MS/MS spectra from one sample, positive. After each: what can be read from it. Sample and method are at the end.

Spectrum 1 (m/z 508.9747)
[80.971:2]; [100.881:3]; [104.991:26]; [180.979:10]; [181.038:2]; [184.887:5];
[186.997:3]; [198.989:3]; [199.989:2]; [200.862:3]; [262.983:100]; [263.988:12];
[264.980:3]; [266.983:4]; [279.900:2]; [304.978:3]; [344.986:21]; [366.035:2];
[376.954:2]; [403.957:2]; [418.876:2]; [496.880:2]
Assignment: Reads as inorganic or metal-containing ion. Estimated probability 0.80. RT 644 s.

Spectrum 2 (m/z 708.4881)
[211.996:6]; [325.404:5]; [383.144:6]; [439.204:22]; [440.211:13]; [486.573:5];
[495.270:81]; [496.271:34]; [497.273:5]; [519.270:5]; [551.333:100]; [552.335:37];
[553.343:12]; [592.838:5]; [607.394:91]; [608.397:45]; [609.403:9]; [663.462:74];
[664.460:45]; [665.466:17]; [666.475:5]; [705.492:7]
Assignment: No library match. Ranked ion formulas (unconfirmed): C36H70NO12+ (score 0.12, explains 90%). RT 602 s.

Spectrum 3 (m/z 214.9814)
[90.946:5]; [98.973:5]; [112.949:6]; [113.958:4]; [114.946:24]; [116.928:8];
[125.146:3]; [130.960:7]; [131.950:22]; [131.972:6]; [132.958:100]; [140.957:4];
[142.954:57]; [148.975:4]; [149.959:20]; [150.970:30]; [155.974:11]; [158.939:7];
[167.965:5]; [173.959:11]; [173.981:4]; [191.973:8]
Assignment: Reads as inorganic or metal-containing ion. Estimated probability 0.80. RT 654 s.

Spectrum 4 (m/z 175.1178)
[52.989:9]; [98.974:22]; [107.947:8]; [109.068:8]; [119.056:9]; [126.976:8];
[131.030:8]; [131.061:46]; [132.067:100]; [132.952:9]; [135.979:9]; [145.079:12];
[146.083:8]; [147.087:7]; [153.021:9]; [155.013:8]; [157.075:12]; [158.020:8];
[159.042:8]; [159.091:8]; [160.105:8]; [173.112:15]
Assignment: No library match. No formula scored well. RT 176 s.

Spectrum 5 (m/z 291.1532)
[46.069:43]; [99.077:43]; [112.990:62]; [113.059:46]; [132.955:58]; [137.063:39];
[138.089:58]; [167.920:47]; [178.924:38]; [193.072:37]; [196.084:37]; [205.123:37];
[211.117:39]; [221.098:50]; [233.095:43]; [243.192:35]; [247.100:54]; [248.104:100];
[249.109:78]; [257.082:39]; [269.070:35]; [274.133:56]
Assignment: Reads as metal adduct ion. A better scan would help confirm this. Estimated probability 0.52. RT 234 s.

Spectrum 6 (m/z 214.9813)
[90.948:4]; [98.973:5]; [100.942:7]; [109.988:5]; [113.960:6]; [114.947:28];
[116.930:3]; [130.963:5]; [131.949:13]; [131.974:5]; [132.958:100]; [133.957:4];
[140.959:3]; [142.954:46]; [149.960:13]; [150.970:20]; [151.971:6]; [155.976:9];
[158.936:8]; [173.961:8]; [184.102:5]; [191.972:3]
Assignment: Reads as inorganic or metal-containing ion. Estimated probability 0.80. RT 653 s.

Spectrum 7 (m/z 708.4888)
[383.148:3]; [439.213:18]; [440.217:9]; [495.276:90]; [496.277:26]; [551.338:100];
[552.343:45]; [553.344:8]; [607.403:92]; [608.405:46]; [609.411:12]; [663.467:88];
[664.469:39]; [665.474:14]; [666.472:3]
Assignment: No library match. Ranked ion formulas (unconfirmed): C36H70NO12+ (score 0.12, explains 97%). Neutral losses: CH3NO to 663.467. RT 632 s.

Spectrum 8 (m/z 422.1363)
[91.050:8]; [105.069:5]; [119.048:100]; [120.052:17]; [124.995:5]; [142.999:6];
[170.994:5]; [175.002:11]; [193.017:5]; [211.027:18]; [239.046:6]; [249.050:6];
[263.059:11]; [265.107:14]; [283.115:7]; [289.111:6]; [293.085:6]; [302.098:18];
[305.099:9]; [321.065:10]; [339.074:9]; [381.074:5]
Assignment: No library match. Ranked ion formulas (unconfirmed): C19H24N3O6S+ (score 0.15, explains 96%). RT 340 s.

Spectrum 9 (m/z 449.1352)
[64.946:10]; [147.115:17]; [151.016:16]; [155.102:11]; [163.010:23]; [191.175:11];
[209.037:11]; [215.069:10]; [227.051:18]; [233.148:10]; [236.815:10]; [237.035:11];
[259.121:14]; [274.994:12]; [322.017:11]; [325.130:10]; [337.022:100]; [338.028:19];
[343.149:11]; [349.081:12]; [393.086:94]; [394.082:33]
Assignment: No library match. Ranked ion formulas (unconfirmed): C15H26N2NaO12+ (score 0.10, explains 89%). RT 387 s.

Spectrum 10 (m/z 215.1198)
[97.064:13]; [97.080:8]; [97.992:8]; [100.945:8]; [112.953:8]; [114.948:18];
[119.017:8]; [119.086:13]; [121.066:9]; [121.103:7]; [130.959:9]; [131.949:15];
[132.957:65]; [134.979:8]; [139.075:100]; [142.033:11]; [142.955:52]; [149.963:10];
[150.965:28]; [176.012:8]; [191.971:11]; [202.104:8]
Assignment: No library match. No formula scored well. By mass alone: 121.103 C9H13+. RT 167 s.

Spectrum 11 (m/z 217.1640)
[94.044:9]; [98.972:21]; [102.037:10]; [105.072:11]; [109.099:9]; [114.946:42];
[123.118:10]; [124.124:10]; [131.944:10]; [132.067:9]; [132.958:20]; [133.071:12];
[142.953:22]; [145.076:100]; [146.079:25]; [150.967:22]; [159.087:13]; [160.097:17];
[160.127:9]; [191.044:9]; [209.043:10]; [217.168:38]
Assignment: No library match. No formula scored well. RT 229 s.

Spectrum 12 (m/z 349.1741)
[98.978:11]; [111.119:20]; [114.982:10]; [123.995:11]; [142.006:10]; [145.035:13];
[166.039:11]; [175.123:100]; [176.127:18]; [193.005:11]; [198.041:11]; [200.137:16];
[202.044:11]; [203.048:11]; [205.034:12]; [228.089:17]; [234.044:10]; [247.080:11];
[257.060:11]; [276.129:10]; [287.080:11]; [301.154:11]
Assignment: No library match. No formula scored well. By mass alone: 111.119 C8H15+. RT 171 s.

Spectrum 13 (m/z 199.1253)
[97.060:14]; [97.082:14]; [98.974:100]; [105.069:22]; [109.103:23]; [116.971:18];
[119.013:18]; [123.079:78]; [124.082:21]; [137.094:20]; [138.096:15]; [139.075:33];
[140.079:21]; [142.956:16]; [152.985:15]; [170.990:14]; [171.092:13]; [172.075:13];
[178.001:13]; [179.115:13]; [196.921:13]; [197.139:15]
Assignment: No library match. No formula scored well. By mass alone: 109.103 C8H13+. RT 182 s.

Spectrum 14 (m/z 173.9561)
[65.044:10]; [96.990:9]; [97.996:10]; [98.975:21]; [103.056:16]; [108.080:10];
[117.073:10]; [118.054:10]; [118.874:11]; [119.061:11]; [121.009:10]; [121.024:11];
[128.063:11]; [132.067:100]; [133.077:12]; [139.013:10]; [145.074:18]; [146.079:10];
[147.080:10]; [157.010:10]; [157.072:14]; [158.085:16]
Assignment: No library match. No formula scored well. RT 344 s.

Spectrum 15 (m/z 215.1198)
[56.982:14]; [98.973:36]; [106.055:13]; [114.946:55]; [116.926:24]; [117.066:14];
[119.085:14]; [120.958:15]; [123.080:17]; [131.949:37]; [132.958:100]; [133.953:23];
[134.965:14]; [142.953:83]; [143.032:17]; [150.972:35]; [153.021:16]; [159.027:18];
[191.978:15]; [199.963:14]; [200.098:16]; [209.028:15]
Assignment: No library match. No formula scored well. RT 160 s.

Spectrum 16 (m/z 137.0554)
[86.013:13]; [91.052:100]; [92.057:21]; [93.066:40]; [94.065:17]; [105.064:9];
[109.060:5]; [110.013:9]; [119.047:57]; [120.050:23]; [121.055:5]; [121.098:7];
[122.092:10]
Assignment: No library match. No formula scored well. Neutral losses: CO2 to 93.066. By mass alone: 105.064 C3H9N2O2+. RT 264 s.

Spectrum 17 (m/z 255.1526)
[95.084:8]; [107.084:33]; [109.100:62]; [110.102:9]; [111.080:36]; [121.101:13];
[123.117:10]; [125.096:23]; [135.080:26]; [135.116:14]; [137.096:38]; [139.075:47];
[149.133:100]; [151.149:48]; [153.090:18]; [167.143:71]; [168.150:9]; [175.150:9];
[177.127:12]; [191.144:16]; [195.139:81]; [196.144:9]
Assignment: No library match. Ranked ion formulas (unconfirmed): C14H24O2P+ (score 0.14, explains 100%). By mass alone: 151.149 C11H19+. RT 332 s.

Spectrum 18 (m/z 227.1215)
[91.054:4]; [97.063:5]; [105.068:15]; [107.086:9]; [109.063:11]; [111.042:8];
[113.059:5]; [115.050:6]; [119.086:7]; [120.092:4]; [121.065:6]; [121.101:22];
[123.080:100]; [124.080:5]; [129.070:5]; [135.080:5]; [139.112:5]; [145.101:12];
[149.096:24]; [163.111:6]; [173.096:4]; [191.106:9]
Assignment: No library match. Ranked ion formulas (unconfirmed): C11H19N2OS+ (score 0.09, explains 77%). By mass alone: 107.086 C8H11+. RT 248 s.

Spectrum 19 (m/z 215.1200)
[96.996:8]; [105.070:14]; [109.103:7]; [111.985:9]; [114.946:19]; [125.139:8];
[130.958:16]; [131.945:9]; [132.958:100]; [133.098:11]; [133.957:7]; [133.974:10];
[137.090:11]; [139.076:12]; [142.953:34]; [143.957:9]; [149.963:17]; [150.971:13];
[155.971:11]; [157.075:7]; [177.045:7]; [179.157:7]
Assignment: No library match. No formula scored well. By mass alone: 109.103 C8H13+. RT 166 s.

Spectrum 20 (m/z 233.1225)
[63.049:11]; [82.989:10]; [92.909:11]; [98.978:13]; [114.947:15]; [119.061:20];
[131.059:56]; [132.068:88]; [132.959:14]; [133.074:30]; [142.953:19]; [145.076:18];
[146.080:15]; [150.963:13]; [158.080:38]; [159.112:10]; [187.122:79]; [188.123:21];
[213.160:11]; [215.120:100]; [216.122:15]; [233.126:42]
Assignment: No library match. No formula scored well. By mass alone: 146.080 C6H12NO3+. RT 161 s.

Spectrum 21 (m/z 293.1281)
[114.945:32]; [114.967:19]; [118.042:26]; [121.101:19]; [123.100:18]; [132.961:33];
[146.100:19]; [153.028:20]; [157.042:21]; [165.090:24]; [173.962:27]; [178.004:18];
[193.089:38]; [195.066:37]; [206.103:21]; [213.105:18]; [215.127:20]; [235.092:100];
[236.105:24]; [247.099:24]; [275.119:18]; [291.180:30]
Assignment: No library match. No formula scored well. Neutral losses: H2O to 275.119. RT 253 s.

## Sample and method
Mass spectrometer: impact
Study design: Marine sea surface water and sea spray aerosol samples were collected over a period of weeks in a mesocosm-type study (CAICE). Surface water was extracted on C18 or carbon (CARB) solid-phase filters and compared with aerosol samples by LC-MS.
Method: injection 10 uL
Material: sea spray aerosol
Extract: aerosol headspace collection
Dataset: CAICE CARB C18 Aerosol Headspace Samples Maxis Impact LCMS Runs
Tags: CAICE
